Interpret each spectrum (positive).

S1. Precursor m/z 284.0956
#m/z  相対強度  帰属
118.0649  2087  C8H8N+
120.0800  2610  C8H10N+
130.0645  10000  C9H8N+
142.0855  4893  C7H12NO2+
146.0582  2239
148.0784  1152  C6H14NOS+
150.0540  2515
164.0712  1700  C9H10NO2+
170.0972  3804  C12H12N+
181.0845  1307
199.1232  6099
219.0919  1476
227.1167  4556
265.0956  1735
Call: Likely formula C13H17NO4S ([M+H]+, ion C13H18NO4S+). A better scan would help confirm this. Estimated probability 0.88. RT 3.0 min.
Candidates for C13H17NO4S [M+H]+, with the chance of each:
  COc1cc(C=CCSCC(N)C(=O)O)ccc1O 11%
  COc1cc(C=CCNC(CS)C(=O)O)ccc1O 3%
  none of these 86%

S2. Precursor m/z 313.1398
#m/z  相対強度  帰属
150.0546  958  C8H8NO2+
160.0394  959  C9H6NO2+
164.1069  3748  C10H14NO+
180.1025  1702  C10H14NO2+
208.0967  8418  C11H14NO3+
209.1008  926
210.1122  2416  C11H16NO3+
223.1091  1313
235.1076  2031  C12H15N2O3+ loss of C2H6O3
236.0916  10000  C12H14NO4+ loss of C2H7NO2
237.0951  1306
250.1084  3135  C13H16NO4+ loss of CH5NO2
260.0918  3650  C14H14NO4+ loss of 2 H2O + NH3
278.1019  3440  C14H16NO5+ loss of H2O + NH3
Call: Likely formula C14H20N2O6 ([M+H]+, ion C14H21N2O6+). Estimated probability 0.75. RT 3.1 min.

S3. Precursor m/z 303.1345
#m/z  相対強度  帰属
108.0441  699  C6H6NO+
195.0917  10000  C13H11N2+
196.0952  1796
206.0836  681
208.1010  783
212.1292  910
217.1003  870
225.1036  699
241.0960  870
267.1139  708  C16H15N2O2+ loss of 2 H2O
285.1241  4172  C16H17N2O3+ loss of H2O
286.1230  867
301.1207  684
303.1312  1997  C16H19N2O4+ (precursor)
Call: [M+H]+ of C16H18N2O4; best candidate, uncertain: Aspergillspin B, OCC(O)C(O)CC(O)c1nccc2c1[nH]c1ccccc12. Estimated probability 0.57. RT 2.8 min.
Candidates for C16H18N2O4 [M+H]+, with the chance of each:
  Aspergillspin B, OCC(O)C(O)CC(O)c1nccc2c1[nH]c1ccccc12 57%
  none of these 43%

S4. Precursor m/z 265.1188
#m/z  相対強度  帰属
121.0646  1420  C8H9O+
132.0804  3718  C9H10N+
148.0753  2310  C9H10NO+
149.0741  1385
151.0757  7046  C9H11O2+
160.0784  1141
174.0566  1594
175.0873  1229  C10H11N2O+ loss of C3H6O3
178.0861  3113  C10H12NO2+ loss of C3H5NO2
179.0339  1218  C9H7O4+ loss of C4H10N2
205.0961  1301
245.1289  1632
248.0923  10000  C13H14NO4+ loss of NH3
249.0979  1769
Call: Likely formula C13H16N2O4 ([M+H]+, ion C13H17N2O4+). Estimated probability 0.82. RT 3.3 min.
Candidates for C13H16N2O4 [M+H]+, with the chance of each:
  COc1ccc(C2=NNC(=O)CC2CO)cc1OC 11%
  none of these 89%

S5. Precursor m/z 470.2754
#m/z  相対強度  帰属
127.0405  226
128.0714  285
163.0396  273
207.0638  657
211.1456  303
221.0814  757  C12H13O4+
248.1286  773  C14H18NO3+
308.2227  10000  C18H30NO3+
309.2265  2128
310.2322  306
366.1333  314
467.1909  391
468.2349  883
470.2733  4458  C24H40NO8+ (precursor)
Call: Likely formula C24H39NO8 ([M+H]+, ion C24H40NO8+). Estimated probability 0.72. RT 3.4 min.

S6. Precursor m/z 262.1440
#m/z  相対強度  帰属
94.0651  1134  C6H8N+
96.0813  2394  C6H10N+
105.0338  1493  C7H5O+
112.0755  4060  C6H10NO+
140.1071  10000  C8H14NO+
141.1109  1021
146.0595  896  C9H8NO+
147.0436  601  C9H7O2+
173.0704  645
187.0876  1348
201.1030  889
229.0993  1044
245.1290  606
262.1446  3459  C15H20NO3+ (precursor)
Call: Likely formula C15H19NO3 ([M+H]+, ion C15H20NO3+). Estimated probability 0.87. RT 3.4 min.
Candidates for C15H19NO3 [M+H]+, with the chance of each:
  CN1C2CC(OC(=O)c3ccccc3)CC1C(O)C2 18%
  CN1C2CC(O)CC1C(OC(=O)c1ccccc1)C2 10%
  none of these 72%

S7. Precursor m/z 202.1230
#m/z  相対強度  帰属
131.0725  350
145.0884  1584  C10H11N+•
146.0956  769  C10H12N+ loss of C3H4O
159.0683  578
173.0839  500
174.0914  10000  C11H12NO+ loss of C2H4
175.0946  977
202.1227  1824  C13H16NO+ (precursor)
Call: [M+H]+ of C13H15NO; a weak lead is 6-ethoxy-2,4-dimethylquinoline, CCOc1ccc2nc(C)cc(C)c2c1 or something close to it. Likely class: Quinolines and derivatives. Estimated probability 0.50. RT 3.7 min.
Candidates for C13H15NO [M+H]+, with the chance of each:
  6-ethoxy-2,4-dimethylquinoline, CCOc1ccc2nc(C)cc(C)c2c1 46%
  none of these 54%

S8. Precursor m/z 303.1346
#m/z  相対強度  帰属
178.0865  396
182.0851  363
195.0919  10000  C13H11N2+
196.0953  1329
206.0821  432  C11H12NO3+ loss of C5H7NO
207.0908  1129  C14H11N2+ loss of C2H8O4
208.0988  547
225.1033  770  C14H13N2O+ loss of C2H6O3
267.1145  387
285.1230  3523  C16H17N2O3+ loss of H2O
286.1260  539
301.1209  403
301.1544  363
303.1373  913  C16H19N2O4+ (precursor)
Call: [M+H]+ of C16H18N2O4; best candidate, uncertain: Aspergillspin B, OCC(O)C(O)CC(O)c1nccc2c1[nH]c1ccccc12. Estimated probability 0.61. RT 2.8 min.
Candidates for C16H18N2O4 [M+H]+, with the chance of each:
  Aspergillspin B, OCC(O)C(O)CC(O)c1nccc2c1[nH]c1ccccc12 61%
  none of these 39%

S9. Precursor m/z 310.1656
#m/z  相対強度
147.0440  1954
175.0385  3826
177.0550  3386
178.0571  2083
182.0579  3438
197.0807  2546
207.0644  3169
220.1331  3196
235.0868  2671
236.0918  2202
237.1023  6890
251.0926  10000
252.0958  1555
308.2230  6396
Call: Ion formula probably C16H24NO5+. RT 3.1 min.

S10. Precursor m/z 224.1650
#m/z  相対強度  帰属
91.0546  1022  C7H7+
93.0697  2773  C7H9+
95.0862  736  C7H11+
105.0443  630
111.0914  370
120.0814  472  C8H10N+
124.1123  10000  C8H14N+
125.1167  372
137.0965  354
148.0764  530
149.0941  340
165.0907  626  C10H13O2+ loss of C3H9N
198.0917  320
224.1643  5137  C13H22NO2+ (precursor)
Call: [M+H]+ of C13H21NO2; a weak lead is Tropigline, CC=C(C)C(=O)OC1CC2CCC(C1)N2C or something close to it. Likely class: Tropane alkaloids. Estimated probability 0.63. RT 3.4 min.
Candidates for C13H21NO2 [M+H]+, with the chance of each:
  Tropigline, CC=C(C)C(=O)OC1CC2CCC(C1)N2C 49%
  CC=C(C)C(=O)OC12CCCC(CC1)N2C 4%
  none of these 47%

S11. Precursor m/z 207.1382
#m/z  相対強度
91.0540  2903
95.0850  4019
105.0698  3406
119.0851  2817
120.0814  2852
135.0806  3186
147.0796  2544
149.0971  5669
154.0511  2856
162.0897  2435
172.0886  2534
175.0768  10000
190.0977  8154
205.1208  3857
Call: Low-mass fragments fit 135.0806 C9H11O+, 119.0851 C9H11+, 105.0698 C8H9+, 95.0850 C7H11+, 91.0540 C7H7+. Often a marker: 91.0540 (benzyl or tropylium); isomers are possible. RT 3.5 min.

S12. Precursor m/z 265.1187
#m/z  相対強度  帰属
120.0806  10000  C8H10N+
121.0835  1279
131.0532  1082
132.0784  1235
136.0618  1565
159.0883  1221
173.0690  2003
174.0794  1967  C10H10N2O+•
187.0875  4902  C11H11N2O+ loss of C2H6O3
201.1029  1982  C12H13N2O+ loss of CH2O2 + H2O
202.0867  2350  C12H12NO2+ loss of CH5NO2
229.0978  2197  C13H13N2O2+ loss of 2 H2O
245.1259  2974
247.1037  1327
Call: Ion formula probably C13H17N2O4+. Estimated probability 0.80. RT 3.5 min.

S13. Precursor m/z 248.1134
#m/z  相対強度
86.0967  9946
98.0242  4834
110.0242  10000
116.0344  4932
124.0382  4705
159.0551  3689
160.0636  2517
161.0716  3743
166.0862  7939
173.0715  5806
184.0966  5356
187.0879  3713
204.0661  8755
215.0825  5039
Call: Ion formula probably C10H18NO6+. RT 3.0 min.

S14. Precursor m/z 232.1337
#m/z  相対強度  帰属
91.0548  2510  C7H7+
93.0701  4973  C7H9+
95.0495  731  C6H7O+
105.0343  5874  C7H5O+
106.0360  572
110.0964  4026  C7H12N+
112.0369  898
130.0657  756  C9H8N+
161.0638  781
173.0687  613
185.0706  892
186.0564  870
186.0927  966
232.1336  10000  C14H18NO2+ (precursor)
Call: Likely formula C14H17NO2 ([M+H]+, ion C14H18NO2+). Estimated probability 0.84. RT 3.7 min.
Candidates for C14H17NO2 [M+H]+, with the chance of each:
  [(1R,5S)-8-azabicyclo[3.2.1]octan-3-yl] benzoate, O=C(OC1CC2CCC(C1)N2)c1ccccc1 32%
  8-azabicyclo[3.2.1]octan-6-yl benzoate, O=C(OC1CC2CCCC1N2)c1ccccc1 4%
  none of these 64%

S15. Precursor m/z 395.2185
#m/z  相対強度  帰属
111.0441  10000  C6H7O2+
122.0949  1154
152.0704  2303  C8H10NO2+
202.1075  850  C9H16NO4+
216.1234  3806  C10H18NO4+
219.1481  889
232.1347  786
238.1445  1158  C13H20NO3+
252.1575  1148
267.1698  2152  C14H23N2O3+
285.1815  1610  C14H25N2O4+
312.1440  1859  C15H22NO6+ loss of C5H9N
377.2076  1722  C20H29N2O5+ loss of H2O
395.2180  7773  C20H31N2O6+ (precursor)
Call: Likely formula C20H30N2O6 ([M+H]+, ion C20H31N2O6+). Estimated probability 0.88. RT 2.9 min.

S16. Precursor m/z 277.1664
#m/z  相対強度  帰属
114.1016  312
117.0335  482  C8H5O+
119.0494  1135  C8H7O+
145.0286  2886  C9H5O2+
147.0440  10000  C9H7O2+
148.0474  751
149.0589  479  C9H9O2+
177.0548  4011
178.0586  251
206.0567  719
218.1188  568
221.0810  7085
222.0847  286
277.1655  352  C14H21N4O2+ (precursor)
Call: [M+H]+ of C14H20N4O2; best candidate, uncertain: Coumaroyl agmatine, NC(N)=NCCCCNC(=O)C=Cc1ccc(O)cc1. Estimated probability 0.67. RT 2.8 min.
Candidates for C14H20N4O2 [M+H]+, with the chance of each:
  Coumaroyl agmatine, NC(N)=NCCCCNC(=O)C=Cc1ccc(O)cc1 67%
  none of these 33%

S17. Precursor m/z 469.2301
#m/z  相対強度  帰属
114.1030  578  C5H12N3+
145.0283  667  C9H5O2+
162.0752  461  C6H12NO4+
177.0546  10000  C10H9O3+
178.0581  1172
248.1286  832  C14H18NO3+
265.1539  515  C14H21N2O3+
290.1503  1428  C15H20N3O3+
307.1773  4348  C15H23N4O3+
308.1790  991
308.2228  4209  C18H30NO3+
309.2251  745
349.1863  522
469.2294  4275  C21H33N4O8+ (precursor)
Call: Likely formula C21H32N4O8 ([M+H]+, ion C21H33N4O8+). Estimated probability 0.75. RT 2.8 min.

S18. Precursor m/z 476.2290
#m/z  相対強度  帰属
145.0288  337
177.0551  1065  C10H9O3+
221.0811  10000  C12H13O4+
222.0844  1375
417.1538  300
476.2282  308  C25H34NO8+ (precursor)
Call: Ion formula probably C25H34NO8+. Estimated probability 0.62. RT 3.4 min.

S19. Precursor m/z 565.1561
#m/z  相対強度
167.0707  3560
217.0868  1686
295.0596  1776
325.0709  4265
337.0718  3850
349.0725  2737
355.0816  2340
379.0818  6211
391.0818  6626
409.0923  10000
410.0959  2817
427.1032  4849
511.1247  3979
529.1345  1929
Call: Composition C26H29O14+; not identified further. RT 3.5 min.

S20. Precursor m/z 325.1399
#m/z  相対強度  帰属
118.0649  211
145.0759  364
147.0916  848  C9H11N2+
163.0866  215
173.0712  1127  C10H9N2O+
175.0869  1081  C10H11N2O+
191.0817  10000  C10H11N2O2+ (*n1c(=O)c(=O)[nH]c2cc(C)c(C)cc21)
192.0847  984
233.0920  226
307.1287  676  C15H19N2O5+ loss of H2O
325.1412  263  C15H21N2O6+ (precursor)
Call: [M+H]+ of C15H20N2O6, probably Quinoxalinedione + 2Methyl +, Cc1cc2[nH]c(=O)c(=O)n(CC(O)C(O)C(O)CO)c2cc1C. Estimated probability 0.79. RT 3.2 min.
Candidates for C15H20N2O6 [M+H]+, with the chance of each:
  Quinoxalinedione + 2Methyl +, Cc1cc2[nH]c(=O)c(=O)n(CC(O)C(O)C(O)CO)c2cc1C 79%
  Cc1cc2[nH]c(=O)c(=O)[nH]c2c(CC(O)C(O)C(O)CO)c1C 5%
  none of these 16%

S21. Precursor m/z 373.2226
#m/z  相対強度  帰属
93.0696  2040  C7H9+
95.0854  2876  C7H11+
99.0443  2042  C5H7O2+
99.0806  10000  C6H11O+
107.0852  2296  C8H11+
109.1011  6577  C8H13+
125.0965  2688  C8H13O+
133.1003  2690  C10H13+
135.1168  8325  C10H15+
137.0961  5762  C9H13O+
155.1070  5186  C9H15O2+
175.1481  3240  C13H19+
193.1589  7573  C13H21O+
211.1693  2644  C13H23O2+
Call: Likely formula C19H32O7 ([M+H]+, ion C19H33O7+). Estimated probability 0.93. RT 3.6 min.
Candidates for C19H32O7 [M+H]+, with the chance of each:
  CC1=CC(=O)CC(C)(C)C1CCC(C)OC1OC(CO)C(O)C(O)C1O 12%
  none of these 88%

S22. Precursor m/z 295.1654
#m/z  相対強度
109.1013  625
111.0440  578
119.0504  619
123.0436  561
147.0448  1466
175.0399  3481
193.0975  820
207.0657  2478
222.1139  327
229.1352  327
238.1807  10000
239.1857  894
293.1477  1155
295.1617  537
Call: Ion formula probably C15H23N2O4+. Some main peaks are unassigned, so the spectrum may be mixed. RT 2.8 min.

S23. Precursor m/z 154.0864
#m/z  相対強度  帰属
77.0386  1598  C6H5+ loss of C2H7NO2
80.0265  700
80.0499  7080  C5H6N+ loss of C3H6O2
85.0315  565
95.0491  4424  C6H7O+ loss of C2H5NO
96.0496  596
97.0286  1553  C5H5O2+ loss of C3H7N
105.0445  3416
108.0442  10000  C6H6NO+ loss of C2H6O
109.0491  599
121.0392  728
123.0410  593
125.0235  4072
140.0465  4763
Call: Likely formula C8H11NO2 ([M+H]+, ion C8H12NO2+). Estimated probability 0.87. RT 3.6 min.
Candidates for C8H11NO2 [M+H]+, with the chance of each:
  N-ethoxy-N-phenylhydroxylamine, CCON(O)c1ccccc1 27%
  none of these 73%

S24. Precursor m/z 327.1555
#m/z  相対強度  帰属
163.0636  1438  C9H9NO2+•
166.0505  1592  C8H8NO3+
177.0544  1097  C10H9O3+
178.1224  3276  C11H16NO+
194.1179  1236  C11H16NO2+
222.1123  7578  C12H16NO3+
224.1281  3020  C12H18NO3+
237.1247  971
249.1243  2395  C13H17N2O3+ loss of C2H6O3
250.1085  10000
251.1104  1074
264.1227  2754  C14H18NO4+ loss of CH5NO2
274.1085  3469  C15H16NO4+ loss of 2 H2O + NH3
292.1180  3755  C15H18NO5+ loss of H2O + NH3
Call: Ion formula probably C15H23N2O6+. Estimated probability 0.52. RT 3.6 min.

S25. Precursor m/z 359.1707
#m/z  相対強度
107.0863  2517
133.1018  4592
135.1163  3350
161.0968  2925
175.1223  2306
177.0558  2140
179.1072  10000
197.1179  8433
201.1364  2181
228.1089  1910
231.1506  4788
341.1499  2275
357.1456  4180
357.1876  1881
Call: Precursor loses C6H10O5 to 197.1179, C6H12O6 to 179.1072. Low-mass fragments fit 135.1163 C10H15+, 133.1018 C10H13+. RT 3.2 min.

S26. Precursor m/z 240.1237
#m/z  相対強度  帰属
103.0552  513  C8H7+
120.0810  573  C8H10N+
126.0549  10000  C6H8NO2+
138.0551  515  C7H8NO2+
144.0793  975
146.0619  500
152.0725  516
162.0900  471
169.0739  477
192.0667  368
194.0826  799
194.1180  1238  C11H16NO2+ loss of CH2O2
195.1211  391
240.1225  1125  C12H18NO4+ (precursor)
Call: Likely formula C12H17NO4 ([M+H]+, ion C12H18NO4+). A better scan would help confirm this. Estimated probability 0.92. RT 3.1 min.
Candidates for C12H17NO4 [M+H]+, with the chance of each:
  Cc1c(O)c(=O)ccn1C(CC(C)C)C(=O)O 12%
  Cc1cc(O)cc(=O)n1C(CC(C)C)C(=O)O 9%
  CCC(C)C(C(=O)O)n1ccc(=O)c(O)c1C 4%
  none of these 75%

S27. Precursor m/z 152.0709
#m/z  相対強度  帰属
78.0337  588  C5H4N+ loss of C3H6O2
79.0547  1182  C6H7+ loss of C2H3NO2
96.0444  2244  C5H6NO+ loss of C3H4O
105.0444  1525
106.0647  4363  C7H8N+ loss of CH2O2
109.0515  842
110.0347  599
112.0395  511  C5H6NO2+ loss of C3H4
116.0499  704  C8H6N+ loss of 2 H2O
117.0576  1599  C8H7N+•
122.0598  704  C7H8NO+ loss of CH2O
133.0513  6538  C8H7NO+•
134.0589  10000
152.0713  1459  C8H10NO2+ (precursor)
Call: Likely formula C8H9NO2 ([M+H]+, ion C8H10NO2+). Estimated probability 0.95. RT 2.9 min.
Candidates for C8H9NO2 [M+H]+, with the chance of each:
  2-(3-hydroxyprop-1-enyl)pyridin-3-ol, OCC=Cc1ncccc1O 8%
  1-(3-hydroxy-2-pyridinyl)propan-1-one, CCC(=O)c1ncccc1O 4%
  6-(3-hydroxyprop-1-enyl)pyridin-3-ol, OCC=Cc1ccc(O)cn1 4%
  none of these 84%

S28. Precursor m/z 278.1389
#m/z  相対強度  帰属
91.0547  1321  C7H7+
92.0506  533
93.0700  4116  C7H9+
95.0502  474
105.0447  803
108.0443  903  C6H6NO+
110.0965  3511  C7H12N+
124.0869  1466
151.0391  10000  C8H7O3+
152.0423  882
156.0113  682
204.0430  754
205.0971  624
278.1392  8457  C15H20NO4+ (precursor)
Call: Ion formula probably C15H20NO4+. Another ion of the same compound would help confirm this. Estimated probability 0.78. RT 3.0 min.

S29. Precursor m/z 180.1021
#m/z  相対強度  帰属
91.0541  2805  C7H7+ loss of C3H7NO2
105.0452  1588
105.0697  6836  C8H9+ loss of C2H5NO2
107.0854  2205  C8H11+ loss of C2H3NO2
117.0708  1512  C9H9+ loss of CH5NO2
118.0761  1338
119.0844  1833
120.0814  2202  C8H10N+ loss of C2H4O2
131.0845  1583
133.1006  10000
134.1019  1746
146.0707  1348
161.0970  1765
162.0922  4070  C10H12NO+ loss of H2O
Call: Likely formula C10H13NO2 ([M+H]+, ion C10H14NO2+). Estimated probability 0.90. RT 3.7 min.

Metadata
Source given for the study: food metagenome
Instrument: maXis
Study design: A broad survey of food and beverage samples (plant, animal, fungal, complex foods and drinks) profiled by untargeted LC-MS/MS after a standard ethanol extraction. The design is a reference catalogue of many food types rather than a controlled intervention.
Material: paprika_ground
Extract: ethanol-water (19:1)
Food category: food_source_plant
Setting: solid material, frozen
Method: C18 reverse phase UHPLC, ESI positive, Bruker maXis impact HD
Project: GFOP - Food - Beverage - Data set 1
Keywords: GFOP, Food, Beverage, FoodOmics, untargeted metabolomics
